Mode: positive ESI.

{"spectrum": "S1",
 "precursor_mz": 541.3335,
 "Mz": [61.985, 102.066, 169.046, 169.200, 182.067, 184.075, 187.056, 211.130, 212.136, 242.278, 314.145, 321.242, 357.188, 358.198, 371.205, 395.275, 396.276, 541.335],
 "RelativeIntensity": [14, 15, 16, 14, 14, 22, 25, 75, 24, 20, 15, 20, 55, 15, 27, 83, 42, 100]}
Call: Best ion formula, uncertain: C27H50NaO9+. This scan alone may not settle the call. Confidence 0.74. Retention 7.7 min.
Assigned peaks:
- 169.046: C6H10NaO4+
- 187.056: C6H12NaO5+
- 211.130: C10H20NaO3+
- 395.275: C21H40NaO5+ loss of C6H10O4
- 541.335: precursor
Ranked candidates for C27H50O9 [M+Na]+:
- CCCCCCCC(COC1OC(C)C(O)C(O)C1O)CC(=O)OC(CCCCCCC)CC(=O)O (0.11)
- CCCCCCCC(CC(=O)OC(CCCCCCC)CC(=O)O)OCC1OC(C)C(O)C(O)C1O (0.03)
- none of these (0.86)

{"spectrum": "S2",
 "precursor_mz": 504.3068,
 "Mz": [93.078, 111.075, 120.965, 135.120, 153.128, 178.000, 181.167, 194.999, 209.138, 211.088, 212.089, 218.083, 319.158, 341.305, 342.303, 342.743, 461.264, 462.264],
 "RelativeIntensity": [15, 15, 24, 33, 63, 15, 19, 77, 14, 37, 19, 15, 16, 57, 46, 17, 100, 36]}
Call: Best ion formula, uncertain: C23H48NNaO7P+. Confidence 0.59. Retention 7.3 min.
Assigned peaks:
- 153.128: C10H17O+
- 212.089: C8H15NNaO4+
- 341.305: C21H41O3+ loss of C2H7NNaO4P
- 342.303: C20H40NO3+ loss of C3H8NaO4P
- 461.264: C21H43NaO7P+ loss of C2H5N

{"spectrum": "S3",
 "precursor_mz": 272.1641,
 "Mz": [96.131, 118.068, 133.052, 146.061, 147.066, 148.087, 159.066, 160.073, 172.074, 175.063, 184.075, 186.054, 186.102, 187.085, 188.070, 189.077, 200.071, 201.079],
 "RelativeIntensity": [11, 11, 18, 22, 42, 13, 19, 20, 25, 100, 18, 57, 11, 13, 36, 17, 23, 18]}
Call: C17H22NO2+; most likely C17H21NO2 as [M+H]+. No structure assigned. Confidence 0.89. Retention 9.9 min.
Assigned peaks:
- 146.061: C9H8NO+ loss of C8H14O
- 172.074: C11H10NO+ loss of C6H12O
- 184.075: C12H10NO+ loss of C5H12O
- 186.054: C11H8NO2+ loss of C6H14
- 188.070: C11H10NO2+ loss of C6H12
- 200.071: C12H10NO2+ loss of C5H12
Ranked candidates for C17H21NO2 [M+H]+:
- 2-heptyl-4-oxo-1H-quinoline-3-carbaldehyde, CCCCCCCc1[nH]c2ccccc2c(=O)c1C=O (0.14)
- COc1cccc2c(=O)cc(C3CCCCC3)n(C)c12 (in silico) (0.05)
- none of these (0.81)

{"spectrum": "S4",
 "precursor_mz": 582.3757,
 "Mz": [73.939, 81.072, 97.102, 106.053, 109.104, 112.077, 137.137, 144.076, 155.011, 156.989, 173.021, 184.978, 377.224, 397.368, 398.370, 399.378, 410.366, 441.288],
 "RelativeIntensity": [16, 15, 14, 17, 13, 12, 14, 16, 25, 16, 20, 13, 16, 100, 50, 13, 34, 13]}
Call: Tentatively the lipid LPS 22:0 (C28H56NO9P, [M+H]+). Confidence 0.65. Retention 8.7 min.
Assigned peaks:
- 97.102: C7H13+
- 112.077: C6H10NO+
- 155.011: C3H8O5P+
- 156.989: C2H6O6P+
- 173.021: C3H10O6P+
- 397.368: C25H49O3+ loss of C3H8NO6P
- 410.366: C25H48NO3+ loss of C3H9O6P

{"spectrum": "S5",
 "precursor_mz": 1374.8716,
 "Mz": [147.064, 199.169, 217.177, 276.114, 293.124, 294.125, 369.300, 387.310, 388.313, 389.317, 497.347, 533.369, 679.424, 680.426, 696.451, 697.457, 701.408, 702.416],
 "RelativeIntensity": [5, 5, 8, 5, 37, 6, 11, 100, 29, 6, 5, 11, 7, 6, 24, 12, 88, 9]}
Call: Ion formula C68H128NO26+; adduct and structure open. This ion alone may not settle the call. Retention 7.6 min.

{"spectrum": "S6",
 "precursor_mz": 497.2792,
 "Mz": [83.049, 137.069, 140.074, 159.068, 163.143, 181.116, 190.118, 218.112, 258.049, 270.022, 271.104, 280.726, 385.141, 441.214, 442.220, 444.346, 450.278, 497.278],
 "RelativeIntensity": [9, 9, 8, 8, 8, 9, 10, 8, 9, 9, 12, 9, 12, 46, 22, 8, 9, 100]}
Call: Best ion formula, uncertain: C28H43NaO4P+. This ion alone may not settle the call. Retention 8.2 min.

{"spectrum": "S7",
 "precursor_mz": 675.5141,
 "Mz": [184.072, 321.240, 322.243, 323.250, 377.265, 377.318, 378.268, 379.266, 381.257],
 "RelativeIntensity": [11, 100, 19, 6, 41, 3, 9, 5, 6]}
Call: Best ion formula, uncertain: C39H72NaO7+. Confidence 0.50. Retention 7.9 min.
Assigned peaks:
- 321.240: C18H34NaO3+
- 377.265: C21H38NaO4+
- 379.266: C19H39O7+

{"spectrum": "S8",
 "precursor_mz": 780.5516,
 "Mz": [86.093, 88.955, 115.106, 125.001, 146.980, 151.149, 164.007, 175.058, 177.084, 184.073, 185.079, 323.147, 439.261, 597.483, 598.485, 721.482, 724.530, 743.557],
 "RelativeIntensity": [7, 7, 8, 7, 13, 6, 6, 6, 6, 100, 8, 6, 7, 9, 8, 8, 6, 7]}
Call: C44H79NO8P+; most likely C44H78NO8P as [M+H]+. No structure assigned. Likely class: Glycerophospholipids. Confidence 0.82. Retention 8.4 min.
Assigned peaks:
- 125.001: C2H6O4P+
- 151.149: C11H19+
- 184.073: C5H15NO4P+
- 439.261: C24H40O5P+
- 721.482: C41H70O8P+ loss of C3H9N
- 724.530: C41H75NO7P+ loss of C3H4O

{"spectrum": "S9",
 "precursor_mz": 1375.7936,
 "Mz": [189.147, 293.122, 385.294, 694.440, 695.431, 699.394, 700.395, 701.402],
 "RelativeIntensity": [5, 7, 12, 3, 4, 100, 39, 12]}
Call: Ion formula C68H120NaO26+; adduct and structure open. This ion alone may not settle the call. Some main peaks are unassigned, so the spectrum may be mixed. Retention 7.3 min.

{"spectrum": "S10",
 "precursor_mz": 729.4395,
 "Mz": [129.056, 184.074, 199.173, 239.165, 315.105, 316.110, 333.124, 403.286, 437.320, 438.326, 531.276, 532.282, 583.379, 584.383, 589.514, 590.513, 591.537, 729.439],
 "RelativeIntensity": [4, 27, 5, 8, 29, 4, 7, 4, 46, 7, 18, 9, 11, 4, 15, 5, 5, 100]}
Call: Mass differences fit C6H10O4 to 583.379. Retention 8.3 min.

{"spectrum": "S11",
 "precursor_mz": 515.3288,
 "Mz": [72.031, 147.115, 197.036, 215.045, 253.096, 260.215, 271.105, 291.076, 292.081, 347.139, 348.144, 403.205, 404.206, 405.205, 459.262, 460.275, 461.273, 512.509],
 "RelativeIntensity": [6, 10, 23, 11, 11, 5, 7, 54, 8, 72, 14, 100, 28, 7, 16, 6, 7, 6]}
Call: C31H48O4P+; most likely C31H47O4P as [M+H]+. No structure assigned. Confidence 0.86. Retention 9.5 min.
Assigned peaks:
- 197.036: C9H10O3P+
- 291.076: C15H16O4P+
- 347.139: C19H24O4P+ loss of C12H24
- 403.205: C23H32O4P+ loss of C8H16
- 459.262: C27H40O4P+ loss of C4H8
Ranked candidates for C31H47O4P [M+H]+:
- CC(=O)CP(=O)(Oc1ccc(C(C)(C)C)cc1C(C)(C)C)Oc1ccc(C(C)(C)C)cc1C(C)(C)C (in silico) (0.06)
- CC(C)(C)c1cc2c(c(C(C)(C)C)c1)OP(=O)(O)Oc1c(cc(C(C)(C)C)cc1C(C)(C)C)CCC2 (0.06)
- none of these (0.88)

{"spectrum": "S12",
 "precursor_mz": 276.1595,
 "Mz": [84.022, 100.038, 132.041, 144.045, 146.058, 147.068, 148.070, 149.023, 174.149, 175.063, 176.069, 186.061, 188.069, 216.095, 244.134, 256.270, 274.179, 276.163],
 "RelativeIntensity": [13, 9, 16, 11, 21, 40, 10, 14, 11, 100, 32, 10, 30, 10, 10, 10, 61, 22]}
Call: C16H22NO3+; most likely C16H21NO3 as [M+H]+. No structure assigned. Confidence 0.87. Retention 8.8 min.
Assigned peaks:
- 100.038: C4H6NO2+ loss of C12H16O
- 144.045: C9H6NO+ loss of C7H16O2
- 149.023: C8H5O3+ loss of C8H17N
- 188.069: C11H10NO2+ loss of C5H12O
- 244.134: C15H18NO2+ loss of CH4O

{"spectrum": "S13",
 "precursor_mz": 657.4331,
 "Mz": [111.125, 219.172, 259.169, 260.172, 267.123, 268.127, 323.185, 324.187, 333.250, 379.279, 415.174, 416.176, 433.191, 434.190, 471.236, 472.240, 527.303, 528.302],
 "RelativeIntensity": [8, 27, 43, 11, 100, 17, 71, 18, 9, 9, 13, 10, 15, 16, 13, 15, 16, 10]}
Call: Likely CC(C)(C)c1cc(CCC(=O)OCC(CO)(CO)COC(=O)CCc2cc(C(C)(C)C)c(O)c(C(C)(C)C)c2)cc(C(C)(C)C)c1O (C39H60O8, [M+H]+). Confidence 0.70. Retention 8.5 min.
Assigned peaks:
- 259.169: C17H23O2+
- 267.123: C14H19O5+
- 323.185: C18H27O5+
- 415.174: C23H27O7+
- 471.236: C27H35O7+ loss of C12H26O
- 527.303: C31H43O7+ loss of C8H18O
Ranked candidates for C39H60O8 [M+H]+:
- CC(C)(C)c1cc(CCC(=O)OCC(CO)(CO)COC(=O)CCc2cc(C(C)(C)C)c(O)c(C(C)(C)C)c2)cc(C(C)(C)C)c1O (0.70)
- none of these (0.30)

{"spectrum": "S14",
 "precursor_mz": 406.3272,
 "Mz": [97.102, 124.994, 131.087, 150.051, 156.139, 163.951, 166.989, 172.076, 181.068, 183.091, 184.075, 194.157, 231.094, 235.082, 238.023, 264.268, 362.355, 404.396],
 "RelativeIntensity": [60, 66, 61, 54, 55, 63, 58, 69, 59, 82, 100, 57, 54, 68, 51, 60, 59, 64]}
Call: Small ions: 97.102 C7H13+. Candidate ion formulas, none certain: C20H44N3O5+ 0.19. Retention 9.1 min.

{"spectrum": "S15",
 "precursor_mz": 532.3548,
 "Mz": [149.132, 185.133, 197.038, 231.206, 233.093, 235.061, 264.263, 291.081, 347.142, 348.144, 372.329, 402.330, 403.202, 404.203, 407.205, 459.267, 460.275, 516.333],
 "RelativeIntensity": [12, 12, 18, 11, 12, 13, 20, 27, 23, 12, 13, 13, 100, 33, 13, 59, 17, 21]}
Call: Best ion formula, uncertain: C33H46N3O3+. This scan alone may not settle the call. Confidence 0.85. Retention 9.6 min.
Assigned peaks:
- 149.132: C11H17+
- 185.133: C14H17+
- 231.206: C12H27N2O2+
- 233.093: C12H13N2O3+
- 372.329: C25H42NO+ loss of C8H4N2O2
- 403.202: C25H27N2O3+ loss of C8H19N
- 459.267: C29H35N2O3+ loss of C4H11N

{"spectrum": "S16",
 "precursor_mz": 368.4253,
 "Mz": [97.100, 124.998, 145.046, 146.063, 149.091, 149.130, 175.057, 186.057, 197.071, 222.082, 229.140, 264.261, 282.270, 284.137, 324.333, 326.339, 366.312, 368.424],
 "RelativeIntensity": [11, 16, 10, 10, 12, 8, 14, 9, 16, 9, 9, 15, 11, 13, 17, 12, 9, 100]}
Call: Best ion formula, uncertain: C25H54N+. This scan alone may not settle the call. Retention 9.9 min.

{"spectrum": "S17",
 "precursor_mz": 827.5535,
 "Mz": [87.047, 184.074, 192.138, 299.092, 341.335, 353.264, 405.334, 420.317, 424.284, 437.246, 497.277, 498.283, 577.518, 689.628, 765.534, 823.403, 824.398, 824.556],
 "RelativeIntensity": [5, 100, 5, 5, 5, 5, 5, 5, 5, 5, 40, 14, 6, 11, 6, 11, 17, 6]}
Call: Tentatively the lipid PC 36:6;O2 (C44H76NO10P, [M+NH4]+). Confidence 0.65. Retention 8.3 min.
Assigned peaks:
- 184.074: C5H15NO4P+
- 192.138: C12H18NO+
- 299.092: C17H15O5+
- 353.264: C16H37N2O6+

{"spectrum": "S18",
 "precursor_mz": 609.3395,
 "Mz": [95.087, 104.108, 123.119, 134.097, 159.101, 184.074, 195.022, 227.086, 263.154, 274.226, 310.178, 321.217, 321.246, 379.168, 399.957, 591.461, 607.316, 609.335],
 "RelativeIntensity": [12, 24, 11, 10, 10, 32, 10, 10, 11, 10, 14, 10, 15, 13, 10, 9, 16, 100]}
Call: Small ions: 134.097 C9H12N+, 104.108 C5H14NO+, 95.087 C7H11+. Retention 7.9 min.

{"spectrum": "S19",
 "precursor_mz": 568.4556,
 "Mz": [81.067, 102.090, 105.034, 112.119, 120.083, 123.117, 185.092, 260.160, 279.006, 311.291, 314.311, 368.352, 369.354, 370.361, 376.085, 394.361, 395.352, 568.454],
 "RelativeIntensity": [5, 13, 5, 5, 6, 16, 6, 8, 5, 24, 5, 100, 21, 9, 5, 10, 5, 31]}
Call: Best ion formula, uncertain: C33H62NO6+. This scan alone may not settle the call. Confidence 0.76. Retention 8.5 min.
Assigned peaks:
- 102.090: C5H12NO+
- 105.034: C7H5O+
- 123.117: C9H15+
- 368.352: C23H46NO2+
- 395.352: C25H47O3+ loss of C8H15NO3
- 568.454: precursor

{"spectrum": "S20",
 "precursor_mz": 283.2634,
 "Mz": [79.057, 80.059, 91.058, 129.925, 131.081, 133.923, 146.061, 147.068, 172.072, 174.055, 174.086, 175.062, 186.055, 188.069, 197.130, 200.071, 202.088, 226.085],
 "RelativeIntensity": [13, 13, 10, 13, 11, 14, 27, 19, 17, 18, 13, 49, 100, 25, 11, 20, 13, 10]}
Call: Best ion formula, uncertain: C18H35O2+. Some main peaks are unassigned, so the spectrum may be mixed. Retention 7.7 min.

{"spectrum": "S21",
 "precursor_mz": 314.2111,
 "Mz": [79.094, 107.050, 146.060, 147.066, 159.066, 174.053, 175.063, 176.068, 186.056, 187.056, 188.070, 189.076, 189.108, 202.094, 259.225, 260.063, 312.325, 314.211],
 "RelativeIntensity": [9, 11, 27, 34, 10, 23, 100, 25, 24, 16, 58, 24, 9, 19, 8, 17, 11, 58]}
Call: C20H28NO2+; most likely C20H27NO2 as [M+H]+. No structure assigned. Likely class: Quinolines and derivatives. Confidence 0.84. Retention 9.6 min.
Assigned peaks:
- 107.050: C7H7O+
- 146.060: C9H8NO+ loss of C11H20O
- 186.056: C11H8NO2+ loss of C9H20
- 188.070: C11H10NO2+ loss of C9H18
- 314.211: precursor
Ranked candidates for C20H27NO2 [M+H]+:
- 1-hydroxy-2-[(Z)-undec-4-enyl]quinolin-4-one, CCCCCCC=CCCCc1cc(=O)c2ccccc2n1O (0.10)
- none of these (0.90)

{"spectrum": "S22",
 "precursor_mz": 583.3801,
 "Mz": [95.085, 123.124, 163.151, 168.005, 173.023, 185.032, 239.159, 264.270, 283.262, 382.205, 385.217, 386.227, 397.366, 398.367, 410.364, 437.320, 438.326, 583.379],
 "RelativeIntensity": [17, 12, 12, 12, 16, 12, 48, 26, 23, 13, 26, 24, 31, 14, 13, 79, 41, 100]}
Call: Mass differences fit C6H10O4 to 437.320. Retention 8.8 min.

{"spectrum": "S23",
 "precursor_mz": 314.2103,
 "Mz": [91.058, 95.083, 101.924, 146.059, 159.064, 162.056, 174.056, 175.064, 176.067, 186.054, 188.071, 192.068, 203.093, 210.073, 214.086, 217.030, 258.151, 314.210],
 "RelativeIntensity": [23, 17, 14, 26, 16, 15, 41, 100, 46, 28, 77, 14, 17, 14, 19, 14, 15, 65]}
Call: C20H28NO2+; most likely C20H27NO2 as [M+H]+. No structure assigned. Retention 7.7 min.

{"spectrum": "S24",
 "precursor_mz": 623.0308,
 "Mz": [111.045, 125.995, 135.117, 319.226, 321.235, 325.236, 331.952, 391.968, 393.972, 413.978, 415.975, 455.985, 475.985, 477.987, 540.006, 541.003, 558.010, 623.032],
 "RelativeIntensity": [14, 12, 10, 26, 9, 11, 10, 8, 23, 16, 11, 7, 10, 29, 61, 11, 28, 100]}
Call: Small ions: 135.117 C10H15+. Retention 7.6 min.

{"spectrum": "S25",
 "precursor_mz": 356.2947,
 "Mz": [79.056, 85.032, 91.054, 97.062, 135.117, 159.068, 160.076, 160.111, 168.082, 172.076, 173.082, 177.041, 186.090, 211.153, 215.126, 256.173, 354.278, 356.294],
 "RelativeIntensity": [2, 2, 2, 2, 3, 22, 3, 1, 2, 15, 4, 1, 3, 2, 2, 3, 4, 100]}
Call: C24H38NO+; most likely C24H37NO as [M+H]+. No structure assigned. Confidence 0.81. Retention 8.7 min.
Assigned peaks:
- 91.054: C7H7+
- 135.117: C10H15+
- 160.076: C10H10NO+ loss of C14H28
- 168.082: C12H10N+ loss of C12H28O
- 172.076: C11H10NO+ loss of C13H28
- 186.090: C12H12NO+ loss of C12H26
- 356.294: precursor
Ranked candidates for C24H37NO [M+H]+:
- 3-pentadecyl-2H-isoquinolin-1-one, CCCCCCCCCCCCCCCc1cc2ccccc2c(=O)[nH]1 (0.14)
- 3-pentadecyl-1H-quinolin-2-one, CCCCCCCCCCCCCCCc1cc2ccccc2[nH]c1=O (0.05)
- 1-methyl-2-tetradecylquinolin-4-one, CCCCCCCCCCCCCCc1cc(=O)c2ccccc2n1C (0.04)
- 2-methyl-3-tetradecyl-1H-quinolin-4-one, CCCCCCCCCCCCCCc1c(C)[nH]c2ccccc2c1=O (0.03)
- none of these (0.74)

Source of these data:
Source given for the study: Homo sapiens
Acquired on: maXis
Preparation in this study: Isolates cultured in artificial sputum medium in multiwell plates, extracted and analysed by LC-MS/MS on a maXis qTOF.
Material: culture
Medium: artificial sputum medium
Study: CF Strains ASM Media
